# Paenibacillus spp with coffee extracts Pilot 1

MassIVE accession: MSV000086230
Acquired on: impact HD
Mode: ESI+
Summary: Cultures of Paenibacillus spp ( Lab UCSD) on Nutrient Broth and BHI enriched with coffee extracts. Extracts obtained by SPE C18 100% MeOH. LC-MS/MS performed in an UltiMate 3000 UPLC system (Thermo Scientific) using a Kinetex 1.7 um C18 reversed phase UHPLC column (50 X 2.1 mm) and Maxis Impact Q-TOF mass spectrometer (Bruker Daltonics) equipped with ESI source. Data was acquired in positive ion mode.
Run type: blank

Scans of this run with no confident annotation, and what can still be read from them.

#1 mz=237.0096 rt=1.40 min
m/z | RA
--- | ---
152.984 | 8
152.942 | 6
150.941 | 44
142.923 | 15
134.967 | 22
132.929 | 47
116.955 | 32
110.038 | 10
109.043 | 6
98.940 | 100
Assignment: Reads as inorganic or metal-containing ion. (p = 0.80)

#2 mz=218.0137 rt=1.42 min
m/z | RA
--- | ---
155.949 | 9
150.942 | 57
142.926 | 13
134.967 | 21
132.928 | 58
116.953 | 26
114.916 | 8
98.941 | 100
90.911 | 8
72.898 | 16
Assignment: Reads as inorganic or metal-containing ion. (p = 0.80)

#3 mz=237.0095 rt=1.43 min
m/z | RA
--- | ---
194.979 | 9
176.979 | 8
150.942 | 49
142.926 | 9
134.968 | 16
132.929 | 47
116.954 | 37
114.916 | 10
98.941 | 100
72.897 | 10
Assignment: Reads as inorganic or metal-containing ion. (p = 0.80)

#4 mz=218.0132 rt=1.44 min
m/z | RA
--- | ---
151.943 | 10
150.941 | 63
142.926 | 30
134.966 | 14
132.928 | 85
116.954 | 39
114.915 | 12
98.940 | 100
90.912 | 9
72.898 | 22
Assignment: Reads as inorganic or metal-containing ion. (p = 0.80)

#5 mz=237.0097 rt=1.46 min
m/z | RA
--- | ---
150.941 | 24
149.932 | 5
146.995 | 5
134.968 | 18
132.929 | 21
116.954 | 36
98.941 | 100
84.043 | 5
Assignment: Reads as inorganic or metal-containing ion. (p = 0.80)

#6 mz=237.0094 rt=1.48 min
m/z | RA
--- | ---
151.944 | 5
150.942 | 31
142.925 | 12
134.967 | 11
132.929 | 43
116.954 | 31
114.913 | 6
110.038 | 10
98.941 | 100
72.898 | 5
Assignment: Reads as inorganic or metal-containing ion. (p = 0.80)

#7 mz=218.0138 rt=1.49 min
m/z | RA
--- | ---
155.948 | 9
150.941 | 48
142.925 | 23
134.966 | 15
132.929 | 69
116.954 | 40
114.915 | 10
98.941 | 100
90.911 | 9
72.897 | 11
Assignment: Reads as inorganic or metal-containing ion. (p = 0.80)

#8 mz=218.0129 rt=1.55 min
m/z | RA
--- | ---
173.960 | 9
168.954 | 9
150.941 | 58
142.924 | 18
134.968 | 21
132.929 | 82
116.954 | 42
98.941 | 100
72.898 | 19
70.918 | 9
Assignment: Reads as inorganic or metal-containing ion. (p = 0.80)

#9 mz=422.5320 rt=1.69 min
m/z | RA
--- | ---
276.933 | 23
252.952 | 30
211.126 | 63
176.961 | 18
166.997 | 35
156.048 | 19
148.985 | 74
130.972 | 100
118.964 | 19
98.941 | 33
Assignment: Reads as inorganic or metal-containing ion. (p = 0.80)

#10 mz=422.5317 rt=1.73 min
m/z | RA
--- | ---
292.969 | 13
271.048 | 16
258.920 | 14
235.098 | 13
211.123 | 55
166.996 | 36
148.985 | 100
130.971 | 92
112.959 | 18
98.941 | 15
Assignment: Reads as inorganic or metal-containing ion. (p = 0.80)

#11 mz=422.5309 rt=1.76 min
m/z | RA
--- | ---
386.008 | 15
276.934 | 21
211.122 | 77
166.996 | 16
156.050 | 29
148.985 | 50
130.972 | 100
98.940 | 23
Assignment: Reads as inorganic or metal-containing ion. (p = 0.80)

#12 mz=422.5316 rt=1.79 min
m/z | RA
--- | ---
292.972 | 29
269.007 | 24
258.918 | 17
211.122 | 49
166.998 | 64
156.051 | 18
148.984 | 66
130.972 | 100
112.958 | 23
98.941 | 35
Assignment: Reads as inorganic or metal-containing ion. (p = 0.80)

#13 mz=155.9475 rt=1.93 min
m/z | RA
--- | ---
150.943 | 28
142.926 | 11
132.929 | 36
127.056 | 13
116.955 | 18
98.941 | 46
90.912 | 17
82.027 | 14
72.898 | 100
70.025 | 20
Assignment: Reads as inorganic or metal-containing ion. (p = 0.80)

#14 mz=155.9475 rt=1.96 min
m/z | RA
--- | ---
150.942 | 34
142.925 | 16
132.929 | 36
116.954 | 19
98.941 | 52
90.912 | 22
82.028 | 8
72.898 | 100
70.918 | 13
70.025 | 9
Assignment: Reads as inorganic or metal-containing ion. (p = 0.80)

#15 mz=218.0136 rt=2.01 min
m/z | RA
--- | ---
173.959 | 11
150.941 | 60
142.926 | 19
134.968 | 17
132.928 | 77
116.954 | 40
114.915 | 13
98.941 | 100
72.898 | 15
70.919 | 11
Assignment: Reads as inorganic or metal-containing ion. (p = 0.80)

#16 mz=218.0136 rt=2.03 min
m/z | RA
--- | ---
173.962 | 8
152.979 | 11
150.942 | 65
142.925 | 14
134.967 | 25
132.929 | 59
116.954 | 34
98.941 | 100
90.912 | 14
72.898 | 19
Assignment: Reads as inorganic or metal-containing ion. (p = 0.80)

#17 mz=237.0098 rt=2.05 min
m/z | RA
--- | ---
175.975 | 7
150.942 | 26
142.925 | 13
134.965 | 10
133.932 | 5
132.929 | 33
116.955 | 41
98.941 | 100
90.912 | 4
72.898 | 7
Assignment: Reads as inorganic or metal-containing ion. (p = 0.80)

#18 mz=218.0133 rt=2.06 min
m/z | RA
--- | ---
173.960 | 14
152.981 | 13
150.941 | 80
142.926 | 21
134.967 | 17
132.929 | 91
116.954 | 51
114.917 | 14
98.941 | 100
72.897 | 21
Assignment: Reads as inorganic or metal-containing ion. (p = 0.80)

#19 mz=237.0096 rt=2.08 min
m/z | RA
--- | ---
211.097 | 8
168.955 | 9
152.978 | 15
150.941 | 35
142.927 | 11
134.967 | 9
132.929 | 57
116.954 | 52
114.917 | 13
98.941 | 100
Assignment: Reads as inorganic or metal-containing ion. (p = 0.80)

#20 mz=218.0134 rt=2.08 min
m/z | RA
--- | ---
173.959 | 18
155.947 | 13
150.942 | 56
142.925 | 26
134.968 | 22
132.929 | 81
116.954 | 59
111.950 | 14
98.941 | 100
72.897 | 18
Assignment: Reads as inorganic or metal-containing ion. (p = 0.80)

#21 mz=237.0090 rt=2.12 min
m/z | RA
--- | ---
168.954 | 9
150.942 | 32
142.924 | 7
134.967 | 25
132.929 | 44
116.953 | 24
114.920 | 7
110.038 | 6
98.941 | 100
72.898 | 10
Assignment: Reads as inorganic or metal-containing ion. (p = 0.80)

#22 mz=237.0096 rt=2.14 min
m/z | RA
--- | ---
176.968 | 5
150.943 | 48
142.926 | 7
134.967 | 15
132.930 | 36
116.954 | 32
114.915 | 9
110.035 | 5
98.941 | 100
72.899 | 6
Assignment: Reads as inorganic or metal-containing ion. (p = 0.80)

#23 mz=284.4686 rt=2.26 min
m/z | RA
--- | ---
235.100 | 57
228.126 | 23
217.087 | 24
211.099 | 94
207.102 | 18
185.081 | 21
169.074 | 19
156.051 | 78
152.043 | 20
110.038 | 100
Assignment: No annotation.

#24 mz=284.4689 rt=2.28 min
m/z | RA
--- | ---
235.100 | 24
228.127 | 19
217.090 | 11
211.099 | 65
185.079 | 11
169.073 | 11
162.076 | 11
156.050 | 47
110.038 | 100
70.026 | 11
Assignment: No confident match or formula.

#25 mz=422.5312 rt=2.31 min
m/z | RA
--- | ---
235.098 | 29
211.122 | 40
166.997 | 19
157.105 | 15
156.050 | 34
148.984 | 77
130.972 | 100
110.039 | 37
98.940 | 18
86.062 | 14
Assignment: Reads as inorganic or metal-containing ion. A better scan would help confirm this. (p = 0.77)

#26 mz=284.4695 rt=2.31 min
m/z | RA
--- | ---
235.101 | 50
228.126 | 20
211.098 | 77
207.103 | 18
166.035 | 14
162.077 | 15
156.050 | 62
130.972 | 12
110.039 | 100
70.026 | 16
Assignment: Not annotated.

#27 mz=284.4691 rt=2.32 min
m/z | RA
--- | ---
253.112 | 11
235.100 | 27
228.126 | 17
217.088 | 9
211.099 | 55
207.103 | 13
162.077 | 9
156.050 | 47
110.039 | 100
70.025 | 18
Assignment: No annotation.

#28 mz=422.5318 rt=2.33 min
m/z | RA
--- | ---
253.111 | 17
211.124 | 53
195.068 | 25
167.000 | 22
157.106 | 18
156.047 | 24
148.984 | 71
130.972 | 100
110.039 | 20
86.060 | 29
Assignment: Reads as inorganic or metal-containing ion. (p = 0.80)

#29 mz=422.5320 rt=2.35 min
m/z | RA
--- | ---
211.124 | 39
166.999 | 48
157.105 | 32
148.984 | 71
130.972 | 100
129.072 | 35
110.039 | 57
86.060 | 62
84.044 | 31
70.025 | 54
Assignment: Reads as inorganic or metal-containing ion. A better scan would help confirm this. (p = 0.78)

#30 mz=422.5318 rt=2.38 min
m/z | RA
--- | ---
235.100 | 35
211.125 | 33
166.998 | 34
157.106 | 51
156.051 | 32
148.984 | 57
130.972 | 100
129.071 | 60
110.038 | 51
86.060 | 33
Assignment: Reads as inorganic or metal-containing ion. A better scan would help confirm this. (p = 0.78)
